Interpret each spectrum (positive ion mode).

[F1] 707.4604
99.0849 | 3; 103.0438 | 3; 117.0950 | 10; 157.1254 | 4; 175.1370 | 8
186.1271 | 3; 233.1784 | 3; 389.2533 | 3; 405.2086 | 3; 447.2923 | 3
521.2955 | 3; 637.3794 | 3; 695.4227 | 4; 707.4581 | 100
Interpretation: Best ion formula, uncertain: C34H68NaO13+. A better scan would help confirm this. Retention time: 8.2 min.

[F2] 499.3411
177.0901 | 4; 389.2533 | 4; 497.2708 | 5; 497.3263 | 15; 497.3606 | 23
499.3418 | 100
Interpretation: Likely formula C29H48O5 ([M+Na]+, ion C29H48NaO5+). Retention time: 8.1 min.

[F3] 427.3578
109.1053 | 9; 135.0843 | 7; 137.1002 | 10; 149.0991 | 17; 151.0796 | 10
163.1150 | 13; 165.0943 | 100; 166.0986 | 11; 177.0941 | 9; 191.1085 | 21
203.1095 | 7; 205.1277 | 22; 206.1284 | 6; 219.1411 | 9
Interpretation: Composition C29H47O2+; not identified further. A better scan would help confirm this. Some main peaks are unassigned, so the spectrum may be mixed. Retention time: 8.3 min.

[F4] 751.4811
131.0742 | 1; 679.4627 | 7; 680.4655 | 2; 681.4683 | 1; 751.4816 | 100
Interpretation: Best ion formula, uncertain: C36H72NaO14+. Another ion of the same compound would help confirm this. Retention time: 6.3 min.

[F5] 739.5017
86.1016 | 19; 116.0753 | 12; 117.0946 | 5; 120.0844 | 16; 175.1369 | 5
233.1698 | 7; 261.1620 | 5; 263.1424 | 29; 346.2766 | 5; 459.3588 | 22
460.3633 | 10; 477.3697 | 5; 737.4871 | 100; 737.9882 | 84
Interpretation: Best ion formula, uncertain: C42H67N4O7+. A better scan would help confirm this. Retention time: 7.9 min.

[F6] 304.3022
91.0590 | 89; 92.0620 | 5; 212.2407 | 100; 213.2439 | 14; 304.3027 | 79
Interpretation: Composition C21H38N+; not identified further. A better scan would help confirm this. Some main peaks are unassigned, so the spectrum may be mixed. Retention time: 6.4 min.

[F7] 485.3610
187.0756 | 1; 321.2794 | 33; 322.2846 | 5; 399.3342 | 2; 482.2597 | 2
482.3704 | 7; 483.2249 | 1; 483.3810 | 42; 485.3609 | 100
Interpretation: Composition C29H50NaO4+; not identified further. Another ion of the same compound would help confirm this. Retention time: 8.1 min.

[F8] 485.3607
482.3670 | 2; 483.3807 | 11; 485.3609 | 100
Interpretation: Composition C29H50NaO4+; not identified further. Another ion of the same compound would help confirm this. Retention time: 8.3 min.

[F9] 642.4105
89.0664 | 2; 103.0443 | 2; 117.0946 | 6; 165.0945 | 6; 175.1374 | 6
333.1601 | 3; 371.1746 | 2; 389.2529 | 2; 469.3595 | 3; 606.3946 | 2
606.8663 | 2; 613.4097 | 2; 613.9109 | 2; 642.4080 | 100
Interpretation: Losses from the precursor: 2 H2O to 606.3946. Retention time: 7.5 min.

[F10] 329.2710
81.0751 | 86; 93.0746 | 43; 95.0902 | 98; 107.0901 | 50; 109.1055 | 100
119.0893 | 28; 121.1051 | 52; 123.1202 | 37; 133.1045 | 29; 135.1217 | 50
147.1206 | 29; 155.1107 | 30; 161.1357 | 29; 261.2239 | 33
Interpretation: Composition C19H37O4+; not identified further. Some main peaks are unassigned, so the spectrum may be mixed. Retention time: 6.6 min.

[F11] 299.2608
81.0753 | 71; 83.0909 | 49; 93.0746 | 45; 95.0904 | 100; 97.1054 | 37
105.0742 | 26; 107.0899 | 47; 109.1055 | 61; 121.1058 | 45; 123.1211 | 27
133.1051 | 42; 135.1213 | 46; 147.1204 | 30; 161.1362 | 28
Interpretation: Composition C18H35O3+; not identified further. A better scan would help confirm this. Some main peaks are unassigned, so the spectrum may be mixed. Retention time: 6.8 min.

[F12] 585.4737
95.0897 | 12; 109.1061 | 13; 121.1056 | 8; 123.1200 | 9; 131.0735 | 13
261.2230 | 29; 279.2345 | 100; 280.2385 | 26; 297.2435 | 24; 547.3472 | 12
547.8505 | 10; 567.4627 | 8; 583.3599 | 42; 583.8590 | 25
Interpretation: Best ion formula, uncertain: C34H65O7+. A better scan would help confirm this. Retention time: 7.5 min.

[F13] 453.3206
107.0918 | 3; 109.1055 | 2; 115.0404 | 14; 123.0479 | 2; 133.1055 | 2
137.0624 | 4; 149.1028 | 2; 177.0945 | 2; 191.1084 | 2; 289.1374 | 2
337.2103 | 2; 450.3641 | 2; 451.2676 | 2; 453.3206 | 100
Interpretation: Composition C24H46NaO6+; not identified further. A better scan would help confirm this. Retention time: 6.9 min.

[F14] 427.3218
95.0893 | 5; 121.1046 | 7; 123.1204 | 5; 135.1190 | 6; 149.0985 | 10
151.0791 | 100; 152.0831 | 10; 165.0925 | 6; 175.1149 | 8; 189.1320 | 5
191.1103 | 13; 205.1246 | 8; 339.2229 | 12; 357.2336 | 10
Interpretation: Best ion formula, uncertain: C28H43O3+. Some main peaks are unassigned, so the spectrum may be mixed. Retention time: 7.2 min.

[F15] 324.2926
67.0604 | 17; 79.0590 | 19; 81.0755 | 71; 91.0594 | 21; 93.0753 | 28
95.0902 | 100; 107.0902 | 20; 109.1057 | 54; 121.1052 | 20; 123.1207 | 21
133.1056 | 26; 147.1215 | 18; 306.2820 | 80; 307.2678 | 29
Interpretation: Composition C20H38NO2+; not identified further. A better scan would help confirm this. Some main peaks are unassigned, so the spectrum may be mixed. Retention time: 7.3 min.

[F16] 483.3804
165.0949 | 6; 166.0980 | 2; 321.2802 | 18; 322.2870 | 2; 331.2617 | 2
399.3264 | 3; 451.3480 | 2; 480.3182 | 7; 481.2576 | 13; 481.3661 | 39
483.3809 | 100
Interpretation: Best ion formula, uncertain: C30H52NaO3+. A better scan would help confirm this. Retention time: 8.1 min.

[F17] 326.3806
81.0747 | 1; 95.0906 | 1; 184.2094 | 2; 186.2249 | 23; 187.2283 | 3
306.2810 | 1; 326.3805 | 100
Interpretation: Best ion formula, uncertain: C22H48N+. A better scan would help confirm this. Retention time: 7.4 min.

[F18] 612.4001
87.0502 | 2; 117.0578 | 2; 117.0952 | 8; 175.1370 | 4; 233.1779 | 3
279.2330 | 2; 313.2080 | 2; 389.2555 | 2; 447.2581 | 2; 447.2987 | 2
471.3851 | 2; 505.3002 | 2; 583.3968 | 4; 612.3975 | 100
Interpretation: Losses from the precursor: C2H8NO4P to 471.3851. Retention time: 8.0 min.

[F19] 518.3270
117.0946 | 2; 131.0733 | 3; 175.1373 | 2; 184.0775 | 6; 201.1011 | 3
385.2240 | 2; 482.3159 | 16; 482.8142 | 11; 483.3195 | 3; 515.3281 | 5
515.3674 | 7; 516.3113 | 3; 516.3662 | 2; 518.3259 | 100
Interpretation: Best ion formula, uncertain: C26H49NO7P+. A better scan would help confirm this. Retention time: 7.1 min.

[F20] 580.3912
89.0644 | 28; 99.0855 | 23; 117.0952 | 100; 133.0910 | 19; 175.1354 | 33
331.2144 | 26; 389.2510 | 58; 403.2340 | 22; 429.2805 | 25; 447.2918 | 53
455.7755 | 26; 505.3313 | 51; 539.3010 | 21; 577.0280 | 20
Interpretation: No confident match or formula. Retention time: 8.3 min.

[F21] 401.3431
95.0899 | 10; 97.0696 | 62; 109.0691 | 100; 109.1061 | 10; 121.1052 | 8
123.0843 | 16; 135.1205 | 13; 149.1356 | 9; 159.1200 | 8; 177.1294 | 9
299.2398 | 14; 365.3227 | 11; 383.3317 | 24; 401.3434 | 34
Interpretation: Likely formula C27H44O2 ([M+H]+, ion C27H45O2+). Some main peaks are unassigned, so the spectrum may be mixed. Retention time: 8.2 min.

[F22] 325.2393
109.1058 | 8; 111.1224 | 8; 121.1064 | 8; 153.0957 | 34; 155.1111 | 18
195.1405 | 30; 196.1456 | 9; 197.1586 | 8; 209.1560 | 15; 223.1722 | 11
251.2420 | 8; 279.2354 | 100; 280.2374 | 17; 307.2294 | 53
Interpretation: Best ion formula, uncertain: C19H33O4+. Retention time: 6.3 min.
Peaks:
307.2294 C19H31O3+
279.2354 C18H31O2+
223.1722 C14H23O2+
209.1560 C13H21O2+
195.1405 C12H19O2+

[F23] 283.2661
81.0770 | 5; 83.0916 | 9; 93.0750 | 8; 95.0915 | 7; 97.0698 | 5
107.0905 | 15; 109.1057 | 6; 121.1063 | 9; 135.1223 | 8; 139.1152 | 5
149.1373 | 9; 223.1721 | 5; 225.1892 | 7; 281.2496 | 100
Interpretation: Best ion formula, uncertain: C18H35O2+. Retention time: 7.3 min.

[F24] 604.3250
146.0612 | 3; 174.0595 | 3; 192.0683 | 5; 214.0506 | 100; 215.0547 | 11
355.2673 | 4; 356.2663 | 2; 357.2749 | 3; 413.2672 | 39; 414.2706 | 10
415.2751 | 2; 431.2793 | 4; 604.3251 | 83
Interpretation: Best ion formula, uncertain: C34H47NNaO7+. Retention time: 6.3 min.
Peaks:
604.3251 C34H47NNaO7+ precursor
355.2673 C24H35O2+
192.0683 C10H10NO3+
Possible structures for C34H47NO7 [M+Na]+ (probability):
CC(CCC(=O)O)C1CCC2C3C(O)CC4CC(OC(=O)CC5C(=O)Nc6ccccc65)CCC4(C)C3CC(O)C12C (in silico) (23%)
not listed (77%)

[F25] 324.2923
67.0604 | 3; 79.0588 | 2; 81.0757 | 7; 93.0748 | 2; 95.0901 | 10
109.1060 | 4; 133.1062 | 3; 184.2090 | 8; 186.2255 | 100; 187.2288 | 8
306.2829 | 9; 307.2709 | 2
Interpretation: Composition C20H38NO2+; not identified further. Some main peaks are unassigned, so the spectrum may be mixed. Retention time: 7.3 min.

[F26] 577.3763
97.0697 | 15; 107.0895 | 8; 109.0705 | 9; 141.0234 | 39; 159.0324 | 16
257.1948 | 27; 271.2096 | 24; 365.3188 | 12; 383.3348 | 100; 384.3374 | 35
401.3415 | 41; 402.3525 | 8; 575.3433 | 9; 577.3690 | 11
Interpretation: Likely formula C33H52O8 ([M+H]+, ion C33H53O8+). Retention time: 6.6 min.
Peaks:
401.3415 C27H45O2+
383.3348 C27H43O+
271.2096 C19H27O+

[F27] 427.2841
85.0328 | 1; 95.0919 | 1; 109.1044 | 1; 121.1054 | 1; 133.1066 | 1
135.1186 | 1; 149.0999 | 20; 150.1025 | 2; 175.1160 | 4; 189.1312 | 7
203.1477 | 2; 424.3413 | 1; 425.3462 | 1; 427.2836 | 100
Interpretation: Best ion formula, uncertain: C25H40NaO4+. Another ion of the same compound would help confirm this. Retention time: 6.7 min.

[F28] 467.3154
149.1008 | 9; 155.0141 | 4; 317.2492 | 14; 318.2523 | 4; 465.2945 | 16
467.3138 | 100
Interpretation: Best ion formula, uncertain: C28H44NaO4+. A better scan would help confirm this. Retention time: 7.3 min.

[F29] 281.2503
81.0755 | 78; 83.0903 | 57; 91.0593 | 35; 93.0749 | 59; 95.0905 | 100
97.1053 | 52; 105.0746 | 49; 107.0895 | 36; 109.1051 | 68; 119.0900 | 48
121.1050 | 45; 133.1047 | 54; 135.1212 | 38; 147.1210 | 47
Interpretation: Composition C18H33O2+; not identified further. Some main peaks are unassigned, so the spectrum may be mixed. Retention time: 6.8 min.

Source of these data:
Source: Mus musculus
Mass spectrometer: impact
Treatment: Trypanosoma cruzi infection (CL+Luc)
Infection phase: post
Method: LC-MS C18 positive ESI, maXis Impact
Material: feces
Time: day 7 post-infection
Latitude and longitude as deposited: 32.84 N, 117.26 W
Health: Chagas disease (infected)
Extract: 50% methanol
MassIVE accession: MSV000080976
